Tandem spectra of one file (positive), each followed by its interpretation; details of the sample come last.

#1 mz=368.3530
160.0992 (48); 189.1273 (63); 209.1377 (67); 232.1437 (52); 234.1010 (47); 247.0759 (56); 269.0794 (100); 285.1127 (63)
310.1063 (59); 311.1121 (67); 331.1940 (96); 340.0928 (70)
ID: Ion formula probably C23H46NO2+. A better scan would help confirm this. RT = 429 s

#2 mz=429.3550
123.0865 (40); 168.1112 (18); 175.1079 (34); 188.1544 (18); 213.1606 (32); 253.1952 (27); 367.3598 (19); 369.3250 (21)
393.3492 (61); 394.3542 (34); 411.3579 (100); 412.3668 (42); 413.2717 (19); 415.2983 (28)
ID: Unassigned. RT = 429 s

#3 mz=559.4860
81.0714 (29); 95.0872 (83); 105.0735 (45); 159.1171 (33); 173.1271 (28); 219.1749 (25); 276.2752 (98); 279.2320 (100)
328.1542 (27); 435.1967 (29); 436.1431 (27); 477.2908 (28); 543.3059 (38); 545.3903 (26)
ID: Fragments with one fitting formula: 159.1171 C12H15+. RT = 430 s

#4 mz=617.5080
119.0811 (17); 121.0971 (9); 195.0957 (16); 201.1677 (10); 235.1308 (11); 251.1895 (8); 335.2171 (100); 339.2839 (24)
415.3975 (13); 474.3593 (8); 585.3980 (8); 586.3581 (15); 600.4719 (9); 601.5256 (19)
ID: Fragments with one fitting formula: 121.0971 C4H13N2O2+, 119.0811 C4H11N2O2+. RT = 432 s

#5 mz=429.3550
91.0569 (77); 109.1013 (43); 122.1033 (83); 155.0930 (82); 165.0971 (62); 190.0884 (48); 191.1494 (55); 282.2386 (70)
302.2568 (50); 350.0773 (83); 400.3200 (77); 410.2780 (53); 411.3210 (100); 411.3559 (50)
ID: Fragments with one fitting formula: 155.0930 C6H11N4O+, 109.1013 C8H13+. RT = 432 s

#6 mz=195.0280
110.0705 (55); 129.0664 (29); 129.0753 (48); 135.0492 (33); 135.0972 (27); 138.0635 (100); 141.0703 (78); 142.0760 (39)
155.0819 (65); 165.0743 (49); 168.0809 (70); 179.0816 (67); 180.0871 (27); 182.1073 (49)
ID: Unassigned. RT = 434 s

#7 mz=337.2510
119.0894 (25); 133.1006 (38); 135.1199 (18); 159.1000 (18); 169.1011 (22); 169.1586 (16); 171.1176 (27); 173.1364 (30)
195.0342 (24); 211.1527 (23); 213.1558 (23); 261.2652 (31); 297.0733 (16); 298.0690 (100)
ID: Fragments with one fitting formula: 171.1176 C13H15+, 169.1011 C13H13+. RT = 435 s

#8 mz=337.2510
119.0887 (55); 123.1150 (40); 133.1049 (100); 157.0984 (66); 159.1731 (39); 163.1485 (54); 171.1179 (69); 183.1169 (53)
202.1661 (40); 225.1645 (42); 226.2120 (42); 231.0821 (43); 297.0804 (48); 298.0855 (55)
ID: Fragments with one fitting formula: 171.1179 C13H15+, 163.1485 C12H19+. RT = 435 s

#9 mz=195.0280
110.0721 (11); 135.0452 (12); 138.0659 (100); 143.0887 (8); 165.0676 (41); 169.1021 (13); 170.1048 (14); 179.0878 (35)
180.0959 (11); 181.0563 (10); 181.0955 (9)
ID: No annotation. RT = 435 s

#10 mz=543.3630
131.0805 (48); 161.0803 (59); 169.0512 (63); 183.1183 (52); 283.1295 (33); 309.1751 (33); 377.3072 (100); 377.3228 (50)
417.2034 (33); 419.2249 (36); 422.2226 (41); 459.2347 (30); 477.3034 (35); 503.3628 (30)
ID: Fragments with one fitting formula: 169.0512 C9H5N4+. RT = 436 s

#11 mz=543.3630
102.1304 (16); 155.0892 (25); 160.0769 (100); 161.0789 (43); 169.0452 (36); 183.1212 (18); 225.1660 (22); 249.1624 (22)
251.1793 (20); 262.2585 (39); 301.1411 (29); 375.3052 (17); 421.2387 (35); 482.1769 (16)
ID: Unknown. RT = 437 s

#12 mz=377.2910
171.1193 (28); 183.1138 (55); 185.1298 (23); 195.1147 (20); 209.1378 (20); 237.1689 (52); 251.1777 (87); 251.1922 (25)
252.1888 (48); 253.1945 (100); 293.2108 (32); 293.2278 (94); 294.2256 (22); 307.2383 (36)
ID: Not annotated. RT = 438 s

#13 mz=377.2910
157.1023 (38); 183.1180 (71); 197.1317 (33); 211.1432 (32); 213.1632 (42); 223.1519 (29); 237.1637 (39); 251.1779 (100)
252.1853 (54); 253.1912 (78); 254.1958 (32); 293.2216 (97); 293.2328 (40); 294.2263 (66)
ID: Not annotated. RT = 441 s

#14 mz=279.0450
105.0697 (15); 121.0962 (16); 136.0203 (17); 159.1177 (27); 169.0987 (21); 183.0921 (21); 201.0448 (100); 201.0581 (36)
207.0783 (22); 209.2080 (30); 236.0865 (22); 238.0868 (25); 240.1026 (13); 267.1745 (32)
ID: Fragments with one fitting formula: 105.0697 C8H9+. RT = 442 s

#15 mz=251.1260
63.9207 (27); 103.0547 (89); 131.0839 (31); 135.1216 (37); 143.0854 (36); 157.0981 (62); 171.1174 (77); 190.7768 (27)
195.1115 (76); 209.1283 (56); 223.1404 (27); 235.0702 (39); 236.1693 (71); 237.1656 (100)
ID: Ion formula probably C12H20NaO4+. RT = 445 s

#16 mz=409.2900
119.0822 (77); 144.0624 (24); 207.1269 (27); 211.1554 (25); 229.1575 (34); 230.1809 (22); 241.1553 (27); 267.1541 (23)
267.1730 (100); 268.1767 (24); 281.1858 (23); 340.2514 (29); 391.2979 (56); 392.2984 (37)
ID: Fragments with one fitting formula: 119.0822 C4H11N2O2+. RT = 446 s

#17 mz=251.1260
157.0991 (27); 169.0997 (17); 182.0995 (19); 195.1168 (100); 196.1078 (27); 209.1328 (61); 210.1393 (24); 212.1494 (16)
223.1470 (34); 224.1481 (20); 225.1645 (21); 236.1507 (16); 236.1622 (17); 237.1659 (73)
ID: Not annotated. RT = 446 s

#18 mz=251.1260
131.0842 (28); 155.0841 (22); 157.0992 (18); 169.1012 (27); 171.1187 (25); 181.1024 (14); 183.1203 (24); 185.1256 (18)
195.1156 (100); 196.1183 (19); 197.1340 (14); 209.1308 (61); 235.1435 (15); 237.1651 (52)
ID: Unknown. RT = 447 s

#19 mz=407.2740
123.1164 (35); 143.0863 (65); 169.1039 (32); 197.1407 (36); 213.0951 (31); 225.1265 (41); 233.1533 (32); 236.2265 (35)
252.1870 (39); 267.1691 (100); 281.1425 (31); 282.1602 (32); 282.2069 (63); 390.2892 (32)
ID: Fragments with one fitting formula: 143.0863 C11H11+, 123.1164 C9H15+. RT = 448 s

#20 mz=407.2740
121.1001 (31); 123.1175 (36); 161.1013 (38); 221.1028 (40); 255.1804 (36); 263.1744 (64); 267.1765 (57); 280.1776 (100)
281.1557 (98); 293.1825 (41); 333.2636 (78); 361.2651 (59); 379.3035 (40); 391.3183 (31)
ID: Fragments with one fitting formula: 123.1175 C9H15+. RT = 448 s

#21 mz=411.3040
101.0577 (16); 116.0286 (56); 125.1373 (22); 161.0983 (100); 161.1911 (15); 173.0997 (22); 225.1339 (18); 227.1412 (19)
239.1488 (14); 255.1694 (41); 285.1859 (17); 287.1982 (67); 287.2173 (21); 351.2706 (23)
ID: Not annotated. RT = 449 s

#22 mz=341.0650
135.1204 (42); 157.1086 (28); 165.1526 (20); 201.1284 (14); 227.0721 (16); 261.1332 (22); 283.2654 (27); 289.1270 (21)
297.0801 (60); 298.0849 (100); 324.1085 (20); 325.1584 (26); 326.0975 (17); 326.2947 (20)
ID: Not annotated. RT = 450 s

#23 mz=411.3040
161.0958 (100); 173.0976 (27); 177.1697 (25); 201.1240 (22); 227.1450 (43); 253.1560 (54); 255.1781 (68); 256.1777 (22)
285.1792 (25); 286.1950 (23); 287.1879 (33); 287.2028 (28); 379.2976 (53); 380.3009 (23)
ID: No confident match or formula. RT = 450 s

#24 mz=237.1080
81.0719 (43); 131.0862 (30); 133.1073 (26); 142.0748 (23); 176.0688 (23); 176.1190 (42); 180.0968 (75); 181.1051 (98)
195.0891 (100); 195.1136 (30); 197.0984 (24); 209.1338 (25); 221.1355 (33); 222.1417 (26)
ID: Fragments with one fitting formula: 131.0862 C10H11+. RT = 451 s

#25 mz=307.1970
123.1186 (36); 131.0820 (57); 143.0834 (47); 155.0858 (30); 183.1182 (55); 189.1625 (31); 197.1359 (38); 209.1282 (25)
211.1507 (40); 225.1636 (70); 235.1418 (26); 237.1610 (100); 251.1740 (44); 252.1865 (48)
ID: Fragments with one fitting formula: 131.0820 C5H11N2O2+. RT = 452 s

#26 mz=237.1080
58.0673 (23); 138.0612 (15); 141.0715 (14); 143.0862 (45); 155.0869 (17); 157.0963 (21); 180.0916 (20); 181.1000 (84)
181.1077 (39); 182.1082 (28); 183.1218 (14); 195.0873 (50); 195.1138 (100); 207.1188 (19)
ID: Fragments with one fitting formula: 143.0862 C11H11+. RT = 452 s

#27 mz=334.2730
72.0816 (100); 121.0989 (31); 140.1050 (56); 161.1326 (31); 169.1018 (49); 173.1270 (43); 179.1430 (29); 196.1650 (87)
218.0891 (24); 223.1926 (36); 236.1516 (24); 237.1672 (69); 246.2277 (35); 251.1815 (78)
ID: Fragments with one fitting formula: 161.1326 C12H17+, 72.0816 C4H10N+. RT = 452 s

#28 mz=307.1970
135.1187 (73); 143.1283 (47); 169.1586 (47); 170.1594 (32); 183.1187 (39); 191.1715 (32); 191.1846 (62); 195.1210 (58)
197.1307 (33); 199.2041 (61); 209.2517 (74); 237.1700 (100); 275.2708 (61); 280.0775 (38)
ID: Not annotated. RT = 453 s

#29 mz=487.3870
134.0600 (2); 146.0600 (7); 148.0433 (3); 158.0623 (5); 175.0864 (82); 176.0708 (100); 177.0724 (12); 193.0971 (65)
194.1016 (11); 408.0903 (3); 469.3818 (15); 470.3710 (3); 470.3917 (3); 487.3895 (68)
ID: Candidate ion formulas, none certain: C25H51N4O5+ (score 0.09, explains 61%). RT = 453 s

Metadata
Sample origin: Lecanicillium psalliotae
Acquired on: Xevo TQ MS
Medium: coffee
Strain: H35
Project: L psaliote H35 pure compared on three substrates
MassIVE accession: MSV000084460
